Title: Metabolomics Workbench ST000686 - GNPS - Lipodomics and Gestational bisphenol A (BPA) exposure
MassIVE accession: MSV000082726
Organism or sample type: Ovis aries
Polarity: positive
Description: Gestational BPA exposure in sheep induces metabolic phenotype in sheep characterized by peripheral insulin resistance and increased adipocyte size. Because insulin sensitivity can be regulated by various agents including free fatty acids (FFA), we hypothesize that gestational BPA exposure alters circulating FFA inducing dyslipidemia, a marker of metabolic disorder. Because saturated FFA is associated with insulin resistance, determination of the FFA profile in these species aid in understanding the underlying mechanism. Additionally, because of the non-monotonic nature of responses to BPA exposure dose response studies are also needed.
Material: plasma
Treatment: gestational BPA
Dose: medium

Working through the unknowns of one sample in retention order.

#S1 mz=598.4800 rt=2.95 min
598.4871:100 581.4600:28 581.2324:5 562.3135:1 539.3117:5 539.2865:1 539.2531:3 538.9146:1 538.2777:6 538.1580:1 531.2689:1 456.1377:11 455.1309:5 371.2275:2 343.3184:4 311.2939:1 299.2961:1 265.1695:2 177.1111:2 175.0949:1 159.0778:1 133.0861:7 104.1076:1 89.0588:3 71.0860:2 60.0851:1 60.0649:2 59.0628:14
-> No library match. Formula: undetermined. Small ions: 133.0861 C6H13O3+, 89.0588 C4H9O2+, 71.0860 C5H11+. Possible markers: 133.0861 (polyethylene glycol unit).

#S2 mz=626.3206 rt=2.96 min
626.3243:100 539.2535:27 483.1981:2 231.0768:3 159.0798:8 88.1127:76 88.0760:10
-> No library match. Formula: undetermined. Small ions: 88.1127 C5H14N+, 88.0760 C4H10NO+.

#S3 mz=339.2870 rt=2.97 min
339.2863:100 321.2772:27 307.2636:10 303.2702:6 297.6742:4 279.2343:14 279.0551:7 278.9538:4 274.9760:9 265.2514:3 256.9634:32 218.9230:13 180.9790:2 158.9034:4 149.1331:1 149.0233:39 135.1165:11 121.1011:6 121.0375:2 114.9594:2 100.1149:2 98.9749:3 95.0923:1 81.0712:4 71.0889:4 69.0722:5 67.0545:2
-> Tentative composition C21H39O3+. This scan alone may not settle the call.

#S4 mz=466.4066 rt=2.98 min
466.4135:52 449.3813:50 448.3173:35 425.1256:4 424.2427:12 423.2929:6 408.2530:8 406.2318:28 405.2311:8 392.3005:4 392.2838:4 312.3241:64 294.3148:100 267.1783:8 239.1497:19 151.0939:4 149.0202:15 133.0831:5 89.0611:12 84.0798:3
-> Tentative composition C25H56NO6+.

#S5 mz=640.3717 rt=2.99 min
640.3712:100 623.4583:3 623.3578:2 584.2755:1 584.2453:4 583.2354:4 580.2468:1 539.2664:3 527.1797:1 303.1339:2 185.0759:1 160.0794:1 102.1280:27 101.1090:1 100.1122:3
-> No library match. Formula: undetermined. Small ions: 102.1280 C6H16N+, 100.1122 C6H14N+.

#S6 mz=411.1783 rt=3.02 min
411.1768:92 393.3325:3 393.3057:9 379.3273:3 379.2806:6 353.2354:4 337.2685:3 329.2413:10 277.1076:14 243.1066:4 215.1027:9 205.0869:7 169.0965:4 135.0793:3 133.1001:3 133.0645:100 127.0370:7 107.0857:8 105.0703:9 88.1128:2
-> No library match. Formula: undetermined. Small ions: 107.0857 C8H11+, 105.0703 C8H9+.

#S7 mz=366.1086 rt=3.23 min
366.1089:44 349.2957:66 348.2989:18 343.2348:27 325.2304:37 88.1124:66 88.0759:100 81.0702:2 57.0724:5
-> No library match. Formula: undetermined. Small ions: 88.1124 C5H14N+, 88.0759 C4H10NO+.

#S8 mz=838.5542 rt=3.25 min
838.5576:100[C46H81NO10P+ (precursor)] 820.5486:44[C46H79NO9P+ (loss of H2O)] 817.9070:2 802.5378:32[C46H77NO8P+ (loss of 2 H2O)] 779.4797:3[C43H72O10P+ (loss of C3H9N)] 712.4482:2[C38H67NO9P+] 710.4763:2 672.4295:1 655.4846:2 654.4681:1 184.0724:21[C5H15NO4P+]
-> Tentatively the lipid PC 38:6;O2 (C46H80NO10P, [M+H]+).
